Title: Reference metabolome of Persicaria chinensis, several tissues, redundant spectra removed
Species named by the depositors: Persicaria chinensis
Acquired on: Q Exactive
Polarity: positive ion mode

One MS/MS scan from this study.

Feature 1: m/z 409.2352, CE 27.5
[67.0550, 92] (C5H7+)
[81.0705, 100] (C6H9+)
[95.0858, 89] (C7H11+)
[131.1032, 70]
[281.7875, 62]
[335.1910, 62]
Annotation?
Tentatively the lipid PA O-16:1 (C19H37O7P, [M+H]+). Estimated probability 0.57.
